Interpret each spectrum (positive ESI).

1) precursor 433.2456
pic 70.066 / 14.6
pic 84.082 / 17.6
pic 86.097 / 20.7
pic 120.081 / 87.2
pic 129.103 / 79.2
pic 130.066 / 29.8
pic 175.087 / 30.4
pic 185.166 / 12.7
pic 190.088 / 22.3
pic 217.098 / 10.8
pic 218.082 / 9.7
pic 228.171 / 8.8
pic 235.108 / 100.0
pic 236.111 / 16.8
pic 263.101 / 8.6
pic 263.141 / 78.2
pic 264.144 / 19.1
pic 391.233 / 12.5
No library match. Formula: undetermined. Neutral losses: C2H2O to 391.233. Fragments with one fitting formula: 86.097 C5H12N+, 84.082 C5H10N+, 70.066 C4H8N+. Commonly read as 86.097 (leucine or isoleucine immonium), 84.082 (lysine or pipecolate immonium), though other structures fit. Retention time: 4.0 min.

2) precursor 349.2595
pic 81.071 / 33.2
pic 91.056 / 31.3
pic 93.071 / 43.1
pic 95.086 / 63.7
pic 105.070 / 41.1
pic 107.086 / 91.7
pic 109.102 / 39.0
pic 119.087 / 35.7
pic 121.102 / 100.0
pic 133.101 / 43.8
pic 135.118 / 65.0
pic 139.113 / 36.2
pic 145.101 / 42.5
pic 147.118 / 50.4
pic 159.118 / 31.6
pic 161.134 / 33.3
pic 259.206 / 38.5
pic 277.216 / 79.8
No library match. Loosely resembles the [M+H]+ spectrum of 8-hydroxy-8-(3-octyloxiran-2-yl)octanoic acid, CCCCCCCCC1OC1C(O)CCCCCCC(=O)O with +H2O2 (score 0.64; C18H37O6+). Ranked ion formulas (unconfirmed): C18H37O6+ (score 0.73, explains 96%). Top candidate: [M+H]+ of C18H36O6. If C18H37O6+: peaks explained: 277.216 C18H29O2+, 259.206 C18H27O+, 161.134 C12H17+, 159.118 C12H15+, 147.118 C11H15+, 145.101 C11H13+, 139.113 C9H15O+, 135.118 C10H15+, 133.101 C10H13+, 121.102 C9H13+, 119.087 C9H11+, 109.102 C8H13+, 107.086 C8H11+, 105.070 C8H9+, 95.086 C7H11+, 93.071 C7H9+, 91.056 C7H7+, 81.071 C6H9+. Retention time: 4.1 min.

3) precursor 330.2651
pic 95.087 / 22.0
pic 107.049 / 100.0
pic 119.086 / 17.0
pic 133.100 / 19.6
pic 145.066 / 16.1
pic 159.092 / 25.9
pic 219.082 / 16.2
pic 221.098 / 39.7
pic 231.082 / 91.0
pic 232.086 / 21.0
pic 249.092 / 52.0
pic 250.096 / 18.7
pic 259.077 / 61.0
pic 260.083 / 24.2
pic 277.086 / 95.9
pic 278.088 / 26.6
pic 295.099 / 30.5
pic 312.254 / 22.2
Ion C18H36NO4+, likely [M+H]+ of C18H35NO4; structure open. Much of the strong signal is not assigned to this ion. Retention time: 4.0 min.

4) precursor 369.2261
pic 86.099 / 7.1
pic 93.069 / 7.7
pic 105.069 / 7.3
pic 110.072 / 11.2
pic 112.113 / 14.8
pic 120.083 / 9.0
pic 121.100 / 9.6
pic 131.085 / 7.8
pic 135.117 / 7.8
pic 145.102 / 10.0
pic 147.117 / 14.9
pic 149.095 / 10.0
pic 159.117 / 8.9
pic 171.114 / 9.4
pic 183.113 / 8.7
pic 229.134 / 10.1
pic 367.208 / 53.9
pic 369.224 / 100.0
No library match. Formula: undetermined. Fragments with one fitting formula: 112.113 C7H14N+. Retention time: 4.1 min.

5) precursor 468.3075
pic 84.081 / 2.6
pic 86.097 / 3.9
pic 110.072 / 50.9 [C5H8N3+]
pic 111.075 / 3.2
pic 116.070 / 2.4
pic 120.082 / 4.9 [C8H10N+]
pic 123.042 / 2.4
pic 150.056 / 4.2 [C8H8NO2+]
pic 156.078 / 100.0 [C6H10N3O2+]
pic 157.080 / 8.9
pic 180.103 / 3.2
pic 285.160 / 3.1
pic 343.169 / 4.8
pic 344.172 / 27.1
pic 345.175 / 11.2
pic 422.302 / 2.2
pic 466.288 / 11.9
pic 468.308 / 27.9 [C24H42N3O6+ precursor]
Tentative composition C24H42N3O6+. (p = 0.64). Retention time: 4.0 min.

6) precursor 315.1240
pic 105.069 / 16.4 [C8H9+]
pic 107.050 / 68.7 [C7H7O+]
pic 107.086 / 14.8 [C8H11+]
pic 109.102 / 14.3 [C8H13+]
pic 121.065 / 14.6 [C8H9O+ (C10H10O4 lost)]
pic 123.044 / 34.8 [C7H7O2+ (C11H12O3 lost)]
pic 133.065 / 49.5 [C9H9O+ (C9H10O4 lost)]
pic 133.100 / 14.3 [C10H13+ (C8H6O5 lost)]
pic 137.060 / 14.3 [C8H9O2+ (C10H10O3 lost)]
pic 145.065 / 17.9 [C10H9O+ (C8H10O4 lost)]
pic 145.101 / 22.4 [C11H13+ (C7H6O5 lost)]
pic 148.077 / 29.1
pic 149.061 / 100.0 [C9H9O2+ (C9H10O3 lost)]
pic 159.084 / 16.2
pic 161.060 / 38.5 [C10H9O2+ (C8H10O3 lost)]
pic 253.196 / 13.8
pic 279.101 / 19.1 [C18H15O3+ (2 H2O lost)]
pic 299.202 / 21.6
[M+H]+ of C18H18O5; a weak lead is 5-Hydroxyenterolactone, O=C1OCC(Cc2cccc(O)c2)C1Cc1cc(O)cc(O)c1 or something close to it. (p = 0.50). Retention time: 4.0 min.
Structure candidates for C18H18O5 [M+H]+, most likely first: 5-Hydroxyenterolactone, O=C1OCC(Cc2cccc(O)c2)C1Cc1cc(O)cc(O)c1 14%; 4-Hydroxyenterolactone, O=C1OCC(Cc2cccc(O)c2)C1Cc1ccc(O)c(O)c1 5%; 7-Hydroxyenterolactone, O=C1OCC(Cc2cccc(O)c2)C1C(O)c1cccc(O)c1 5%; 2-Hydroxyenterolactone, O=C1OCC(Cc2cccc(O)c2)C1Cc1cccc(O)c1O 5%; 6'-Hydroxyenterolactone, O=C1OCC(Cc2cc(O)ccc2O)C1Cc1cccc(O)c1 4%; other 67%

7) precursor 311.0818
pic 92.050 / 19.2 [C6H6N+ from *c1ccc(N)cc1]
pic 108.045 / 39.2 [C6H6NO+]
pic 109.048 / 2.1
pic 127.051 / 3.7
pic 141.054 / 4.1 [C7H9O3+ (C5H6N4OS lost)]
pic 154.062 / 11.3 [C6H8N3O2+ from *Nc1cc(OC)nc(OC)n1]
pic 155.069 / 7.2
pic 156.012 / 38.7 [C6H6NO2S+ from *S(=O)(=O)c1ccc(N)cc1]
pic 156.077 / 100.0 [C6H10N3O2+ from *Nc1cc(OC)nc(OC)n1]
pic 157.080 / 6.1
pic 173.059 / 9.4
pic 218.023 / 8.9 [C6H8N3O4S+ from *S(=O)(=O)Nc1cc(OC)nc(OC)n1]
pic 230.081 / 5.2
pic 245.104 / 13.2 [C12H13N4O2+ (H2O2S lost)]
pic 311.081 / 17.9 [C12H15N4O4S+ precursor]
Likely Sulfadimethoxine, COc1cc(NS(=O)(=O)c2ccc(N)cc2)nc(OC)n1 (C12H14N4O4S, [M+H]+). Likely class: Benzene and substituted derivatives. (p = 0.79). Retention time: 4.0 min.
Structure candidates for C12H14N4O4S [M+H]+, most likely first: Sulfadimethoxine, COc1cc(NS(=O)(=O)c2ccc(N)cc2)nc(OC)n1 79%; sulphamoprine, COc1cc(OC)nc(NS(=O)(=O)c2ccc(N)cc2)n1 9%; Sulfadoxine, COc1ncnc(NS(=O)(=O)c2ccc(N)cc2)c1OC 5%; other 7%

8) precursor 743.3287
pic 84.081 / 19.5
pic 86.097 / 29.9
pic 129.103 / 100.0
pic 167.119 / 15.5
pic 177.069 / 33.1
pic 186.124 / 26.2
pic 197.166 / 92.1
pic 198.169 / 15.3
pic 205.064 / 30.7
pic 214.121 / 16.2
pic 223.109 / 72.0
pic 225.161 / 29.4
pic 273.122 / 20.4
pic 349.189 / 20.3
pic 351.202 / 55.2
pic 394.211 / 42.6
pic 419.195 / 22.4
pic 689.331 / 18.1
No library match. Formula: undetermined. Fragments with one fitting formula: 86.097 C5H12N+, 84.081 C5H10N+. Commonly read as 86.097 (leucine or isoleucine immonium), 84.081 (lysine or pipecolate immonium), though other structures fit. Retention time: 4.0 min.

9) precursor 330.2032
pic 84.082 / 18.0 [C5H10N+]
pic 86.097 / 15.8 [C5H12N+]
pic 91.055 / 11.6 [C7H7+]
pic 95.086 / 11.9 [C7H11+]
pic 121.102 / 10.6 [C9H13+]
pic 126.092 / 37.8 [C7H12NO+]
pic 131.085 / 12.3 [C10H11+ (C5H17N3O5 lost)]
pic 133.102 / 13.6 [C10H13+ (C5H15N3O5 lost)]
pic 141.104 / 28.1 [C7H13N2O+ (C8H15NO4 lost)]
pic 145.101 / 15.5 [C11H13+ (C4H15N3O5 lost)]
pic 151.111 / 12.1 [C10H15O+ (C5H13N3O4 lost)]
pic 157.101 / 11.6 [C12H13+ (C3H15N3O5 lost)]
pic 171.113 / 100.0 [C8H15N2O2+ (C7H13NO3 lost)]
pic 197.165 / 32.5 [C11H21N2O+ (C4H7NO4 lost)]
pic 241.076 / 27.8
pic 259.086 / 28.9
pic 277.096 / 24.0
pic 296.262 / 10.9
Tentative composition C15H28N3O5+. A better scan would help confirm this. (p = 0.87). Retention time: 4.2 min.

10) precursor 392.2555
pic 86.098 / 24.5 [C5H12N+]
pic 95.087 / 8.1 [C7H11+]
pic 120.082 / 100.0 [C8H10N+]
pic 121.085 / 9.7
pic 121.100 / 7.4 [C9H13+]
pic 145.102 / 7.4 [C11H13+]
pic 147.082 / 7.0 [C10H11O+]
pic 162.056 / 7.1 [C9H8NO2+]
pic 163.075 / 6.8 [C10H11O2+]
pic 233.166 / 26.8 [C14H21N2O+ (C7H13NO3 lost)]
pic 243.175 / 9.6 [C17H23O+ (C4H11N3O3 lost)]
pic 245.189 / 6.9
pic 253.157 / 8.0
pic 271.169 / 11.1 [C18H23O2+ (C3H11N3O2 lost)]
pic 342.245 / 9.4
pic 344.113 / 16.3
pic 359.268 / 11.3
pic 377.280 / 12.2
Ion C21H34N3O4+, likely [M+H]+ of C21H33N3O4; structure open. (p = 0.77). Retention time: 4.0 min.
Structure candidates for C21H33N3O4 [M+H]+, most likely first: Phe-Ile-Ile, CCC(C)C(NC(=O)C(NC(=O)C(N)Cc1ccccc1)C(C)CC)C(=O)O 15%; Phe-Ile-Leu, CCC(C)C(NC(=O)C(N)Cc1ccccc1)C(=O)NC(CC(C)C)C(=O)O 15%; Leu-Phe-Leu, CC(C)CC(N)C(=O)NC(Cc1ccccc1)C(=O)NC(CC(C)C)C(=O)O 8%; Phe-Leu-Leu, CC(C)CC(NC(=O)C(CC(C)C)NC(=O)C(N)Cc1ccccc1)C(=O)O 8%; Phe-Leu-Ile, CCC(C)C(NC(=O)C(CC(C)C)NC(=O)C(N)Cc1ccccc1)C(=O)O 8%; other 46%

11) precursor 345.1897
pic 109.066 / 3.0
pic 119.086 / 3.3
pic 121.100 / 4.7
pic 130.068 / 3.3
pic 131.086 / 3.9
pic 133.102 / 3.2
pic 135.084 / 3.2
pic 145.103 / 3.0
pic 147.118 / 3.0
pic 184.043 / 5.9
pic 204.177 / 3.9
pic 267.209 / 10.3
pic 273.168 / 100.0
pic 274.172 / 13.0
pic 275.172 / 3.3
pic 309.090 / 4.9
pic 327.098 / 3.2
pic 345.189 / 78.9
[M+Na]+ of C15H30O7; a weak lead is CCCCOCCOCCOCCOCCOCCC(=O)O or something close to it. A better scan would help confirm this. (p = 0.50). Retention time: 4.0 min.
Structure candidates for C15H30O7 [M+Na]+, most likely first: CCCCOCCOCCOCCOCCOCCC(=O)O 33%; other 67%

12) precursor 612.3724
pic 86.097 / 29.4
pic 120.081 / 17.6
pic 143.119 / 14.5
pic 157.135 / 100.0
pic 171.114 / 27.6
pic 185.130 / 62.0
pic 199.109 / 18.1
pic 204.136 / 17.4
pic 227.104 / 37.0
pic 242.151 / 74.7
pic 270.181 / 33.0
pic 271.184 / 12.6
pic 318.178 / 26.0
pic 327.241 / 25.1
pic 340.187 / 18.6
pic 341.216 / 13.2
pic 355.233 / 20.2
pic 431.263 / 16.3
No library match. Formula: undetermined. Fragments with one fitting formula: 86.097 C5H12N+. Commonly read as 86.097 (leucine or isoleucine immonium), though other structures fit. Retention time: 4.0 min.

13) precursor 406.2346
pic 86.097 / 23.7 [C5H12N+]
pic 100.077 / 22.4 [C5H10NO+]
pic 101.073 / 3.8
pic 112.113 / 36.4 [C7H14N+]
pic 120.081 / 6.1 [C8H10N+]
pic 124.113 / 7.2 [C8H14N+]
pic 126.128 / 16.5 [C8H16N+]
pic 127.087 / 7.1 [C6H11N2O+]
pic 152.108 / 4.7 [C9H14NO+]
pic 166.088 / 6.3 [C9H12NO2+]
pic 169.134 / 72.1 [C9H17N2O+]
pic 170.137 / 8.2
pic 197.129 / 6.5 [C10H17N2O2+]
pic 213.161 / 100.0 [C11H21N2O2+ (C10H11NO3 lost)]
pic 214.164 / 13.8
pic 241.155 / 5.5 [C12H21N2O3+ (C9H11NO2 lost)]
pic 279.172 / 7.4
pic 305.186 / 3.9
Ion C21H32N3O5+, likely [M+H]+ of C21H31N3O5; structure open. A better scan would help confirm this. (p = 0.89). Retention time: 4.0 min.

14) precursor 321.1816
pic 83.087 / 13.5 [C6H11+]
pic 108.082 / 79.5 [C7H10N+]
pic 120.083 / 9.2
pic 126.093 / 21.1 [C7H12NO+ (C10H13NO3 lost)]
pic 134.098 / 9.8 [C9H12N+ (C8H13NO4 lost)]
pic 135.079 / 8.1 [C9H11O+ (C8H14N2O3 lost)]
pic 136.076 / 68.2 [C8H10NO+ (C9H15NO3 lost)]
pic 145.100 / 8.6 [C11H13+ (C6H12N2O4 lost)]
pic 150.091 / 93.8 [C9H12NO+ (C8H13NO3 lost)]
pic 151.079 / 8.2
pic 151.095 / 10.9
pic 168.102 / 100.0 [C9H14NO2+ (C8H11NO2 lost)]
pic 169.104 / 12.2
pic 178.085 / 44.8 [C10H12NO2+ (C7H13NO2 lost)]
pic 193.089 / 8.1
pic 196.098 / 23.0 [C10H14NO3+ (C7H11NO lost)]
pic 233.166 / 9.9 [C14H21N2O+ (C3H4O3 lost)]
pic 304.264 / 38.9
Ion C17H25N2O4+, likely [M+H]+ of C17H24N2O4; structure open. (p = 0.86). Retention time: 4.1 min.

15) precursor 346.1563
pic 93.070 / 6.4 [C7H9+]
pic 95.086 / 6.7 [C7H11+]
pic 121.102 / 8.1 [C9H13+]
pic 130.066 / 18.0 [C9H8N+]
pic 142.065 / 8.5 [C10H8N+]
pic 144.080 / 11.4 [C10H10N+]
pic 156.082 / 6.9 [C11H10N+ (C10H10N2O2 lost)]
pic 168.082 / 18.2 [C12H10N+ (C9H10N2O2 lost)]
pic 169.077 / 85.6 [C11H9N2+ (C10H11NO2 lost)]
pic 170.078 / 10.0
pic 203.081 / 6.1 [C11H11N2O2+ (C10H9N lost)]
pic 215.082 / 100.0 [C12H11N2O2+ (C9H9N lost)]
pic 216.085 / 15.9
pic 269.107 / 21.7 [C19H13N2+ (C2H7NO2 lost)]
pic 270.113 / 10.3
pic 283.123 / 30.8 [C20H15N2+ (CH5NO2 lost)]
pic 284.128 / 7.8
pic 285.140 / 7.4 [C20H17N2+ (CH3NO2 lost)]
Tentatively O=C(O)C1Cc2c([nH]c3ccccc23)C(Cc2c[nH]c3ccccc23)N1 (C21H19N3O2, [M+H]+). Likely class: Harmala alkaloids. (p = 0.55). Retention time: 4.1 min.
Structure candidates for C21H19N3O2 [M+H]+, most likely first: O=C(O)C1Cc2c([nH]c3ccccc23)C(Cc2c[nH]c3ccccc23)N1 55%; O=C(O)C1Cc2c([nH]c3ccccc23)C(Cc2cc3ccccc3[nH]2)N1 8%; other 37%

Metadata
Source: Mus musculus
Instrument: maXis
Preparation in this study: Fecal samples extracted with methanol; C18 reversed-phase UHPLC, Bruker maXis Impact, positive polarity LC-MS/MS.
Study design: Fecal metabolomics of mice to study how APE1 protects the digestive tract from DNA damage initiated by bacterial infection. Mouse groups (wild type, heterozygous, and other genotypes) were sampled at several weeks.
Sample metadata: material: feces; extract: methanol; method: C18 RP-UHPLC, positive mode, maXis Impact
Data set: SEED Mouse Fecal
Tags: mouse, fecal, SEED
Accession: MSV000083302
